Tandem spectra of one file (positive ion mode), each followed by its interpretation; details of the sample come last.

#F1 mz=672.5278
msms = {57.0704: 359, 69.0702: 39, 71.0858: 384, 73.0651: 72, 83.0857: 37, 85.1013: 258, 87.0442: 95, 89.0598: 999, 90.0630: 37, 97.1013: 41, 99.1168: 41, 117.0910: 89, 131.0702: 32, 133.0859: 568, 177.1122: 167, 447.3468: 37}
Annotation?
Tentatively CCCCCCCCCCCCCCOCCOCCOCCOCCOCCOCCOCCOCCOCCOCCO or a related isomer (C34H70O11, [M+NH4]+). tR 4.9 min.
Structure candidates for C34H70O11 [M+NH4]+, most likely first: CCCCCCCCCCCCCCOCCOCCOCCOCCOCCOCCOCCOCCOCCOCCO: 59%; none of these: 41%

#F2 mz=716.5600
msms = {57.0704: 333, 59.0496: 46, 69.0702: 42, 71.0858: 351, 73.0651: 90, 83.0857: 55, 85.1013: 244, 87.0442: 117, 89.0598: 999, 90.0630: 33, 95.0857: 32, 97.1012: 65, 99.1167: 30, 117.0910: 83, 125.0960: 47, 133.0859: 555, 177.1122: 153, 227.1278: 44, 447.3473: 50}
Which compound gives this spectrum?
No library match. Formula: undetermined. Small ions: 97.1012 C7H13+, 89.0598 C4H9O2+, 87.0442 C4H7O2+, 85.1013 C6H13+, 83.0857 C6H11+, 71.0858 C5H11+, 57.0704 C4H9+. tR 4.9 min.

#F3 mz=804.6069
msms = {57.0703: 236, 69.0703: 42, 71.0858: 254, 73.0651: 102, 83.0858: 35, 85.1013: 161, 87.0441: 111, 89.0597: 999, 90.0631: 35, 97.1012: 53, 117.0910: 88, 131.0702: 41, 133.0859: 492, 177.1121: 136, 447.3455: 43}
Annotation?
Tentatively CCCCCCCCCCCCCCOCCOCCOCCOCCOCCOCCOCCOCCOCCOCCOCCOCCOCCO or a related isomer (C40H82O14, [M+NH4]+). Likely class: Organooxygen compounds. tR 5.0 min.
Structure candidates for C40H82O14 [M+NH4]+, most likely first: CCCCCCCCCCCCCCOCCOCCOCCOCCOCCOCCOCCOCCOCCOCCOCCOCCOCCO: 52%; none of these: 48%

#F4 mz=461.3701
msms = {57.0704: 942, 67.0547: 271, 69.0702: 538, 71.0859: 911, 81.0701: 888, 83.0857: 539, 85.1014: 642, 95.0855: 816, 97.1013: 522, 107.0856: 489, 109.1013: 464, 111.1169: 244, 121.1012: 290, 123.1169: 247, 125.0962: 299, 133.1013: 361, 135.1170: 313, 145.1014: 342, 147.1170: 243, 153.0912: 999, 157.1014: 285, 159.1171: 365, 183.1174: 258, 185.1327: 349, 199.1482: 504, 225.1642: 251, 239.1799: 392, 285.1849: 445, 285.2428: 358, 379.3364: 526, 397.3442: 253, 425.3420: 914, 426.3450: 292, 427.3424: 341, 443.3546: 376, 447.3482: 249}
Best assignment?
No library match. Formula: undetermined. Small ions: 97.1013 C7H13+, 95.0855 C7H11+, 85.1014 C6H13+, 83.0857 C6H11+, 81.0701 C6H9+, 71.0859 C5H11+, 69.0702 C5H9+, 57.0704 C4H9+. tR 5.0 min.

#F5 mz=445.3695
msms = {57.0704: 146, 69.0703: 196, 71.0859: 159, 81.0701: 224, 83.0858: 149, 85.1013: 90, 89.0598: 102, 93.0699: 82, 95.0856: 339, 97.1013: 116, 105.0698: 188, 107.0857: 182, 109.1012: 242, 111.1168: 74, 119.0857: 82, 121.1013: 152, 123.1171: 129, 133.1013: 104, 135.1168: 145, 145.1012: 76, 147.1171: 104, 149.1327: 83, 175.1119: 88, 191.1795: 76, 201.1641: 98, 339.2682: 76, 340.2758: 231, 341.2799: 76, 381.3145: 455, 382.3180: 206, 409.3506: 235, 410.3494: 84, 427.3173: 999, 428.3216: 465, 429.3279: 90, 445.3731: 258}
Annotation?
Tentative composition C29H49O3+. This scan alone may not settle the call. tR 5.1 min.

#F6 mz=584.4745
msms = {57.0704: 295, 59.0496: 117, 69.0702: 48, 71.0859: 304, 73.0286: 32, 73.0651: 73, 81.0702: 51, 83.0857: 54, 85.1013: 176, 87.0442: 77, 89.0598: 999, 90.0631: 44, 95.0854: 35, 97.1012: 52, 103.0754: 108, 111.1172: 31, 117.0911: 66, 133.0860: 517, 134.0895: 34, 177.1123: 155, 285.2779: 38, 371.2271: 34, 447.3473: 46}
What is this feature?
Tentatively CCCCCCCCCCCCCCOCCOCCOCCOCCOCCOCCOCCOCCO or a related isomer (C30H62O9, [M+NH4]+). Likely class: Organooxygen compounds. tR 5.1 min.
Structure candidates for C30H62O9 [M+NH4]+, most likely first: CCCCCCCCCCCCCCOCCOCCOCCOCCOCCOCCOCCOCCO: 58%; none of these: 42%

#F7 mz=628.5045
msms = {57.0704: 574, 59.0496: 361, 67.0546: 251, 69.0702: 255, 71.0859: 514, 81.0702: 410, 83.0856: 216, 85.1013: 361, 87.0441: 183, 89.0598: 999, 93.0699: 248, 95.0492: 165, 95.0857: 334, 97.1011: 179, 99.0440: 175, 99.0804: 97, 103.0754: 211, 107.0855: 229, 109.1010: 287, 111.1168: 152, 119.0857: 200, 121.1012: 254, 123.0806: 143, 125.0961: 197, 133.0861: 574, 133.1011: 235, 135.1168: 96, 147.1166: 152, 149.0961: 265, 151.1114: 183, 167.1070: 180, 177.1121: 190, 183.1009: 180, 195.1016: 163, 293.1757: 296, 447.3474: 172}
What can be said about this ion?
Likely formula C32H66O10 ([M+NH4]+, ion C32H70NO10+). This scan alone may not settle the call. tR 5.1 min.
Structure candidates for C32H66O10 [M+NH4]+, most likely first: CCCCCCCCCCCCCCOCCOCCOCCOCCOCCOCCOCCOCCOCCO: 16%; CCCCCCCCCCCCOCC(C)OCC(C)OCCOCCOCCOCCOCCOCCOCCO: 10%; none of these: 74%

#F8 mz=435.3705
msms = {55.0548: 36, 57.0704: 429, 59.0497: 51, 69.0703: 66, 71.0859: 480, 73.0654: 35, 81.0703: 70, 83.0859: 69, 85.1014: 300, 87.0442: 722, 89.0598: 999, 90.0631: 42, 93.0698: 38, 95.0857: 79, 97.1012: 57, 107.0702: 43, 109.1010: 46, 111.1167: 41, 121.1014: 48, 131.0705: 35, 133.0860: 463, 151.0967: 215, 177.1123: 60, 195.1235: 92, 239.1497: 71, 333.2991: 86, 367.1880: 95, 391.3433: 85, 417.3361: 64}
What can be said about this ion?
Tentative composition C24H51O6+. tR 5.1 min.
Structure candidates for C24H50O6 [M+H]+, most likely first: CCCCCCCCCCCCCCOCCOCCOCCOCCOCCO: 43%; none of these: 57%

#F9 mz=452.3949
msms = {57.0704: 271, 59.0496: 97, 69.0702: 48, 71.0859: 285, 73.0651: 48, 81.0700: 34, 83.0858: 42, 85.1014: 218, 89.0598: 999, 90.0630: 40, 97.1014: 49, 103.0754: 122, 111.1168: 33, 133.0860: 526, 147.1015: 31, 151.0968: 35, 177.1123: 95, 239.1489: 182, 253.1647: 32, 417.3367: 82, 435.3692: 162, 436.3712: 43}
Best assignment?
Likely formula C24H50O6 ([M+NH4]+, ion C24H54NO6+). Likely class: Organooxygen compounds. This scan alone may not settle the call. tR 5.1 min.
Structure candidates for C24H50O6 [M+NH4]+, most likely first: CCCCCCCCCCCCCCOCCOCCOCCOCCOCCO: 49%; none of these: 51%

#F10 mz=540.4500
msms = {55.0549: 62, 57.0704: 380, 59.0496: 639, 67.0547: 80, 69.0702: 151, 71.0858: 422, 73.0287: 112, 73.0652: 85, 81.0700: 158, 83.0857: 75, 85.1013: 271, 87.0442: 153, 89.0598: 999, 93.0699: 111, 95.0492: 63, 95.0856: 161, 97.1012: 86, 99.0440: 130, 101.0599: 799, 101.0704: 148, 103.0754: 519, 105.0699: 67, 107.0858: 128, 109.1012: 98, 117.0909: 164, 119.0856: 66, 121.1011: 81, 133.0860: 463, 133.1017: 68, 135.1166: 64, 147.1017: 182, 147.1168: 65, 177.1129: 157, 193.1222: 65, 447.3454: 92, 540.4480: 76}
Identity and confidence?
Likely formula C28H58O8 ([M+NH4]+, ion C28H62NO8+). tR 5.1 min.
Structure candidates for C28H58O8 [M+NH4]+, most likely first: CCCCCCCCCCCCCOCCOCCOCCOCCOCCOCCOCCOC: 22%; CCCCCCCCCCCCCCOCCOCCOCCOCCOCCOCCOCCO: 5%; none of these: 73%

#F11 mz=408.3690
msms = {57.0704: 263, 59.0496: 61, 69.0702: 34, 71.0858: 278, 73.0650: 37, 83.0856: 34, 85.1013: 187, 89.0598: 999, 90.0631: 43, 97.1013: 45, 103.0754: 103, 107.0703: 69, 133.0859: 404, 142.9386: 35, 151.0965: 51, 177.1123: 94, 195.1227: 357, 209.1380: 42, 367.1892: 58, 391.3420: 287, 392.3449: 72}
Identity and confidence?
Tentatively 2-[2-[2-(2-tetradecoxyethoxy)ethoxy]ethoxy]ethanol, CCCCCCCCCCCCCCOCCOCCOCCOCCO or a related isomer (C22H46O5, [M+NH4]+). tR 5.2 min.
Structure candidates for C22H46O5 [M+NH4]+, most likely first: 2-[2-[2-(2-tetradecoxyethoxy)ethoxy]ethoxy]ethanol, CCCCCCCCCCCCCCOCCOCCOCCOCCO: 67%; none of these: 33%

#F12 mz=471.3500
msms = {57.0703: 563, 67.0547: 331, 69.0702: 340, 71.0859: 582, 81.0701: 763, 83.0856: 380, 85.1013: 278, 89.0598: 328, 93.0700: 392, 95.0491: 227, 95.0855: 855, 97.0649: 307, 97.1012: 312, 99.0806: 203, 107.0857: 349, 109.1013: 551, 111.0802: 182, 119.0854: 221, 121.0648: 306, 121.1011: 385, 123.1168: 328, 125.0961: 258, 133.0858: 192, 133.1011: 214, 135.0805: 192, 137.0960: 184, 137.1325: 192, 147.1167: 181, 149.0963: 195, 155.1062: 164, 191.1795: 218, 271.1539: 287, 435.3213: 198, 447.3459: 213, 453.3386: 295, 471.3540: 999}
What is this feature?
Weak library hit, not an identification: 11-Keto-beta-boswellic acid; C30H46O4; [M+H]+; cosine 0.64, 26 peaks. Formula: undetermined. Mass differences fit H2O to 453.3386. Small ions: 109.1013 C8H13+, 107.0857 C8H11+, 95.0855 C7H11+, 93.0700 C7H9+, 83.0856 C6H11+, 81.0701 C6H9+, 71.0859 C5H11+, 57.0703 C4H9+. tR 5.2 min.

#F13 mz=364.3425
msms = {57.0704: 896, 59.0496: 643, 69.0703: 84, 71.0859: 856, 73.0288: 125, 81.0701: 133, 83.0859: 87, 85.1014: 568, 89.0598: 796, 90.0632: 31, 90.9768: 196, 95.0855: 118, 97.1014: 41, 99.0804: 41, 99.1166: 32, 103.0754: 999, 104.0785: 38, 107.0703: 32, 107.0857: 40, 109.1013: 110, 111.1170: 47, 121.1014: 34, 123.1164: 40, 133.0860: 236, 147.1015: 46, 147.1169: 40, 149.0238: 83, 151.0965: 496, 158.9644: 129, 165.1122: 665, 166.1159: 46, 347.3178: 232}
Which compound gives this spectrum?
Tentatively 1-[2-[2-(2-methoxyethoxy)ethoxy]ethoxy]tridecane, CCCCCCCCCCCCCOCCOCCOCCOC or a related isomer (C20H42O4, [M+NH4]+). tR 5.2 min.
Structure candidates for C20H42O4 [M+NH4]+, most likely first: 1-[2-[2-(2-methoxyethoxy)ethoxy]ethoxy]tridecane, CCCCCCCCCCCCCOCCOCCOCCOC: 61%; 2-[2-(2-tetradecoxyethoxy)ethoxy]ethanol, CCCCCCCCCCCCCCOCCOCCOCCO: 5%; none of these: 34%

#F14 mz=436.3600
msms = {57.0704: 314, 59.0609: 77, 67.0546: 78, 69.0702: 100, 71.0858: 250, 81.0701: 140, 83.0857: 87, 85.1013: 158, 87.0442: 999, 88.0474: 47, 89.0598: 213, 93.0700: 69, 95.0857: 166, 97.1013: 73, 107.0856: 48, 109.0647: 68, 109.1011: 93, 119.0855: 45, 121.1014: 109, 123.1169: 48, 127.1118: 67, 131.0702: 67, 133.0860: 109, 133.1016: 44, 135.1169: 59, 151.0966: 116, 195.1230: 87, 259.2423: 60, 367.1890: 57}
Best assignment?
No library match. Ranked ion formulas (unconfirmed): C23H50NO6+ (score 0.27, explains 96%). Small ions: 95.0857 C7H11+, 89.0598 C4H9O2+, 87.0442 C4H7O2+, 85.1013 C6H13+, 81.0701 C6H9+, 71.0858 C5H11+, 69.0702 C5H9+, 57.0704 C4H9+. tR 5.2 min.

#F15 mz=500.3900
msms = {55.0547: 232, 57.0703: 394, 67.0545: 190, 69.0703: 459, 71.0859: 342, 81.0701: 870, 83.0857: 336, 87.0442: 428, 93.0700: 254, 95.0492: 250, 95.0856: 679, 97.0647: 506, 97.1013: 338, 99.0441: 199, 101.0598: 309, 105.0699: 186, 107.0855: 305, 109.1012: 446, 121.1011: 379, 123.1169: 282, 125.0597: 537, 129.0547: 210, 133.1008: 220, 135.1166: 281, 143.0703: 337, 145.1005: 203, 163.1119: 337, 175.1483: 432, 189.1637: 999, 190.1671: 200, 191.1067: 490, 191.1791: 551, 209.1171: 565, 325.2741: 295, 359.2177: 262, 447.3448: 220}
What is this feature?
Likely formula C28H50O6 ([M+NH4]+, ion C28H54NO6+). This scan alone may not settle the call. tR 5.2 min.

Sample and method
Organism or sample type: Homo sapiens
MS platform: Q Exactive
Study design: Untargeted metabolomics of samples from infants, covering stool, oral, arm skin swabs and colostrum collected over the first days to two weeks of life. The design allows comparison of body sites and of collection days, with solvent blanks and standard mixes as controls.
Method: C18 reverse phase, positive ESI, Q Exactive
Extract: ethanol-water (9:1)
Material: arm skin swab
Time: day 6
